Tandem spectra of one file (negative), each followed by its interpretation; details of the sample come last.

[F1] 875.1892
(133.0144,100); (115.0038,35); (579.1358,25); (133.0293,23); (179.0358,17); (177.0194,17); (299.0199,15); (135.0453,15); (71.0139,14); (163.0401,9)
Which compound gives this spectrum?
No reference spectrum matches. No formula scored well. By mass alone: 115.0038 C4H3O4-, 71.0139 C3H3O2-. CE 27.5.

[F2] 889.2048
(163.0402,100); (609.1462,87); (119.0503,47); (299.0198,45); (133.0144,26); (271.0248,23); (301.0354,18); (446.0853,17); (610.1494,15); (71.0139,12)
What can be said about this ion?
Ion C40H41O23-, likely [M-H]- of C40H42O23; structure open. CE 27.5.
Peak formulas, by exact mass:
- 609.1462: C27H29O16-
- 446.0853: C21H18O11-•
- 301.0354: C15H9O7-
- 163.0402: C9H7O3-
- 133.0144: C4H5O5-
- 119.0503: C8H7O-
- 71.0139: C3H3O2-

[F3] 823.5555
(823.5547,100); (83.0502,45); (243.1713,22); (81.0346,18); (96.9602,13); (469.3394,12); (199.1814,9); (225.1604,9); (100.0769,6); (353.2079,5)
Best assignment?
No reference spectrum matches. No formula scored well. By mass alone: 100.0769 C5H10NO-, 83.0502 C5H7O-, 81.0346 C5H5O-. CE 27.5.

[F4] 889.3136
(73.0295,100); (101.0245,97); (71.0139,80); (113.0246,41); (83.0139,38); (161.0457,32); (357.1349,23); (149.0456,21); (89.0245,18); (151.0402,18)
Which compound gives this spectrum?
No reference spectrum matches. No formula scored well. By mass alone: 161.0457 C6H9O5-, 151.0402 C8H7O3-, 149.0456 C5H9O5-, 113.0246 C5H5O3-, 101.0245 C4H5O3-, 89.0245 C3H5O3-, 83.0139 C4H3O2-, 73.0295 C3H5O2-, 71.0139 C3H3O2-. Possible markers: 161.0457 (hexose fragment), 113.0246 (hexuronic acid or hexose fragment), 89.0245 (lactate). CE 27.5.

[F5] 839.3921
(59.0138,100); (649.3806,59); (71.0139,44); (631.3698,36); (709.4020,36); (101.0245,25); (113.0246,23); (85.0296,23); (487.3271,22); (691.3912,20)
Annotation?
Tentative composition C38H63O20-. CE 27.5.
Peak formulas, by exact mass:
- 709.4020: C34H61O15- loss of C4H2O5
- 691.3912: C34H59O14- loss of C4H4O6
- 649.3806: C32H57O13- loss of C6H6O7
- 631.3698: C32H55O12-
- 113.0246: C5H5O3-
- 101.0245: C4H5O3-
- 85.0296: C4H5O2-
- 71.0139: C3H3O2-
- 59.0138: C2H3O2-

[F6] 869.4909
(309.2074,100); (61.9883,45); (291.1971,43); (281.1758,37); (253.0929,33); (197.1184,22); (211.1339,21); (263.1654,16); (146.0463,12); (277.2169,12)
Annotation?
Tentative composition C45H73O16-. CE 27.5.
Peak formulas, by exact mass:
- 309.2074: C18H29O4-
- 291.1971: C18H27O3-
- 281.1758: C16H25O4-
- 263.1654: C16H23O3-
- 253.0929: C9H17O8-
- 211.1339: C12H19O3-
- 197.1184: C11H17O3-

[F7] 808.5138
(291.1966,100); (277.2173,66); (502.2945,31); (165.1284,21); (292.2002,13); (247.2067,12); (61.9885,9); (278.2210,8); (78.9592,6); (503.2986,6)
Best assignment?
Tentative composition C44H75NO10P-. CE 27.5.
Peak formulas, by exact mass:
- 502.2945: C25H45NO7P-
- 291.1966: C18H27O3-
- 277.2173: C18H29O2-
- 247.2067: C17H27O-
- 165.1284: C11H17O-
- 78.9592: O3P-

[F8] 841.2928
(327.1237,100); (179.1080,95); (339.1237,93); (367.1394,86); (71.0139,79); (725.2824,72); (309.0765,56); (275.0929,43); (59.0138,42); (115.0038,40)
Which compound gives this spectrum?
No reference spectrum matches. No formula scored well. By mass alone: 115.0038 C4H3O4-, 71.0139 C3H3O2-, 59.0138 C2H3O2-. CE 27.5.

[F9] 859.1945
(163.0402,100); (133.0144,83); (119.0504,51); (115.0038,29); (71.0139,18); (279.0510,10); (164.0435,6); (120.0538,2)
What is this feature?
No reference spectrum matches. No formula scored well. By mass alone: 115.0038 C4H3O4-, 71.0139 C3H3O2-. CE 27.5.

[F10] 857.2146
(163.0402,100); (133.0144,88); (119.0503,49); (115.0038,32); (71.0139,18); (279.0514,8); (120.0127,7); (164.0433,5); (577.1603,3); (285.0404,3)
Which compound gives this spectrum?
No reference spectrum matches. No formula scored well. By mass alone: 115.0038 C4H3O4-, 71.0139 C3H3O2-. CE 27.5.

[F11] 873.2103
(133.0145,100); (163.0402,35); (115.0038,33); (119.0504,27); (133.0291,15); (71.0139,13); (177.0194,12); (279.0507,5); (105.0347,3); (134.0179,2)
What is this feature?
Ion C40H41O22-, likely [M-H]- of C40H42O22; structure open. CE 27.5.
Peak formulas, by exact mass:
- 177.0194: C9H5O4-
- 163.0402: C9H7O3-
- 133.0291: C8H5O2-
- 133.0145: C4H5O5-
- 119.0504: C8H7O-
- 115.0038: C4H3O4-
- 71.0139: C3H3O2-

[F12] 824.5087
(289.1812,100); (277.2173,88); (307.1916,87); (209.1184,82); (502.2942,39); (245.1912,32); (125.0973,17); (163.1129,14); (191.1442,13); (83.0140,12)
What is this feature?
Tentative composition C44H75NO11P-. CE 27.5.
Peak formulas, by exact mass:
- 502.2942: C25H45NO7P-
- 307.1916: C18H27O4-
- 289.1812: C18H25O3-
- 277.2173: C18H29O2-
- 245.1912: C17H25O-
- 209.1184: C12H17O3-
- 191.1442: C13H19O-
- 163.1129: C11H15O-
- 125.0973: C8H13O-
- 83.0140: C4H3O2-

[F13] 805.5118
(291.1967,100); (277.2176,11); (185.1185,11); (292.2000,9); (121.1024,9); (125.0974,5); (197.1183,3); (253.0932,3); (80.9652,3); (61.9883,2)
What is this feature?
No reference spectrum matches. No formula scored well. By mass alone: 125.0974 C8H13O-, 121.1024 C9H13-. CE 27.5.

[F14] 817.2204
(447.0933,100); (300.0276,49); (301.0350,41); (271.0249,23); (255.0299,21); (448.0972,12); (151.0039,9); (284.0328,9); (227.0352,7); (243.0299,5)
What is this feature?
Ion C38H41O20-, likely [M+CH3COO]- of C36H38O18; structure open. CE 27.5.
Peak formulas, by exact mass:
- 447.0933: C21H19O11-
- 300.0276: C15H8O7-•
- 243.0299: C13H7O5-
- 227.0352: C13H7O4-

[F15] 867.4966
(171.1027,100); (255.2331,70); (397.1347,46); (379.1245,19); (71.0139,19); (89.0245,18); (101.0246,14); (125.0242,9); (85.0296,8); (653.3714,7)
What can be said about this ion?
Tentative composition C42H75O18-. CE 27.5.
Peak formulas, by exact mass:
- 379.1245: C15H23O11-
- 255.2331: C16H31O2-
- 171.1027: C9H15O3-
- 125.0242: C6H5O3-
- 101.0246: C4H5O3-
- 89.0245: C3H5O3-
- 85.0296: C4H5O2-
- 71.0139: C3H3O2-

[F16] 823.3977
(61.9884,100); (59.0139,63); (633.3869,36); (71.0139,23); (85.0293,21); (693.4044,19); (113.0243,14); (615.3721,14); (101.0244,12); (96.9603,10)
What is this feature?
Tentative composition C38H63O19-. CE 27.5.
Peak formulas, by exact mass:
- 633.3869: C32H57O12- loss of C6H6O7
- 113.0243: C5H5O3-
- 101.0244: C4H5O3-
- 85.0293: C4H5O2-
- 71.0139: C3H3O2-
- 59.0139: C2H3O2-

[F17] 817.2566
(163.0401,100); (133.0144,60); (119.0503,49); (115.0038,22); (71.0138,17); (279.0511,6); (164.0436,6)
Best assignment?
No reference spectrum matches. No formula scored well. By mass alone: 115.0038 C4H3O4-, 71.0138 C3H3O2-. CE 27.5.

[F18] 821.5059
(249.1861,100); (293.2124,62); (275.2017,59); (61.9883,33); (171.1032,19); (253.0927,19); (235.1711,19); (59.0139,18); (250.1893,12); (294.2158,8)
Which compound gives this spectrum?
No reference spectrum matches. No formula scored well. By mass alone: 171.1032 C9H15O3-, 59.0139 C2H3O2-. CE 27.5.

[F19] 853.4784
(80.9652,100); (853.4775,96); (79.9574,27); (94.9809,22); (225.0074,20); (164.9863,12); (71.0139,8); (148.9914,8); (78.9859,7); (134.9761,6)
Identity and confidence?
Tentative composition C45H73O13S-. CE 27.5.
Peak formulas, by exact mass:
- 853.4775: C45H73O13S- (precursor)
- 225.0074: C6H9O7S-
- 164.9863: C4H5O5S-
- 148.9914: C4H5O4S-
- 134.9761: C3H3O4S-
- 94.9809: CH3O3S-
- 80.9652: HO3S-
- 78.9859: CH3O2S-
- 71.0139: C3H3O2-

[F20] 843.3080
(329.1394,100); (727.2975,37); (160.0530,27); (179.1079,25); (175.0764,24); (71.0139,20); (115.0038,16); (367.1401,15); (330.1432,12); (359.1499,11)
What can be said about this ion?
Tentative composition C42H51O18-. CE 27.5.
Peak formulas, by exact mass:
- 727.2975: C38H47O14- loss of C4H4O4
- 367.1401: C18H23O8-
- 359.1499: C20H23O6-
- 329.1394: C19H21O5-
- 179.1079: C11H15O2-
- 175.0764: C11H11O2-
- 160.0530: C10H8O2-•
- 115.0038: C4H3O4-
- 71.0139: C3H3O2-

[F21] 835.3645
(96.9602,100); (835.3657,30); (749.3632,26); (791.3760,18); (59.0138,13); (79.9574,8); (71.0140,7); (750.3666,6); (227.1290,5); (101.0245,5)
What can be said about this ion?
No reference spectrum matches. No formula scored well. Mass differences fit CO2 to 791.3760. By mass alone: 71.0140 C3H3O2-, 59.0138 C2H3O2-. CE 27.5.

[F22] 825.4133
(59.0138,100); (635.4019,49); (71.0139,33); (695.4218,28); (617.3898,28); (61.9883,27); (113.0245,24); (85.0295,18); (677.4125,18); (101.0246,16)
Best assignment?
Tentative composition C38H65O19-. CE 27.5.
Peak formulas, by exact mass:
- 677.4125: C34H61O13- loss of C4H4O6
- 635.4019: C32H59O12- loss of C6H6O7
- 113.0245: C5H5O3-
- 101.0246: C4H5O3-
- 85.0295: C4H5O2-
- 71.0139: C3H3O2-
- 59.0138: C2H3O2-

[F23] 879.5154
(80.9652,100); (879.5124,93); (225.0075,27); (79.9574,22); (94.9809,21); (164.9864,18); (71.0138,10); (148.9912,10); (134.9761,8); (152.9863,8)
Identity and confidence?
Tentative composition C44H79O15S-. CE 27.5.
Peak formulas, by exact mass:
- 879.5124: C44H79O15S- (precursor)
- 225.0075: C6H9O7S-
- 164.9864: C4H5O5S-
- 152.9863: C3H5O5S-
- 148.9912: C4H5O4S-
- 134.9761: C3H3O4S-
- 94.9809: CH3O3S-
- 80.9652: HO3S-
- 71.0138: C3H3O2-

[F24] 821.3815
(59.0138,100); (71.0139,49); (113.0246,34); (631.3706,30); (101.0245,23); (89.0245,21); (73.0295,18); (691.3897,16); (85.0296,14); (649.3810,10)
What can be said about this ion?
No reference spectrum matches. No formula scored well. By mass alone: 113.0246 C5H5O3-, 101.0245 C4H5O3-, 89.0245 C3H5O3-, 85.0296 C4H5O2-, 73.0295 C3H5O2-, 71.0139 C3H3O2-, 59.0138 C2H3O2-. Possible markers: 113.0246 (hexuronic acid or hexose fragment), 89.0245 (lactate). CE 27.5.

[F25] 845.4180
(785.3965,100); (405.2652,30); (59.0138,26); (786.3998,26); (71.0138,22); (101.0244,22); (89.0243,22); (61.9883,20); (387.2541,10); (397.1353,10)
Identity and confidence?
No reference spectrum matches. No formula scored well. By mass alone: 101.0244 C4H5O3-, 89.0243 C3H5O3-, 71.0138 C3H3O2-, 59.0138 C2H3O2-. Possible markers: 89.0243 (lactate). CE 27.5.

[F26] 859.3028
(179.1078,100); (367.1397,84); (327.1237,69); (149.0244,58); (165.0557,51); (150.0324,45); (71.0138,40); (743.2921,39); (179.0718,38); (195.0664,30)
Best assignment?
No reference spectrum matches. No formula scored well. By mass alone: 149.0244 C8H5O3-, 71.0138 C3H3O2-. CE 27.5.

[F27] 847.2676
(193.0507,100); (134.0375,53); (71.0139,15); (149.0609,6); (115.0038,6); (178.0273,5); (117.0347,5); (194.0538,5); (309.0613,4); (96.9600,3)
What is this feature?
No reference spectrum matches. No formula scored well. By mass alone: 115.0038 C4H3O4-, 71.0139 C3H3O2-. CE 27.5.

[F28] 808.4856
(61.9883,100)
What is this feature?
Tentative composition C43H70NO13-. Class: Prenol lipids. CE 27.5.

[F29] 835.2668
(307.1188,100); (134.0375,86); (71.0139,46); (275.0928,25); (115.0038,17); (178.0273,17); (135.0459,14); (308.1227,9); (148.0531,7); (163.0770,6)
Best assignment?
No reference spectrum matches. No formula scored well. By mass alone: 115.0038 C4H3O4-, 71.0139 C3H3O2-. CE 27.5.

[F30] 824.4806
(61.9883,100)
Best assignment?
Tentative composition C43H70NO14-. CE 27.5.

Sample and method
Species named by the depositors: Raphanus sativus
Mass spectrometer: Q Exactive
Study: Reference metabolome of Raphanus sativus, several tissues, redundant spectra removed
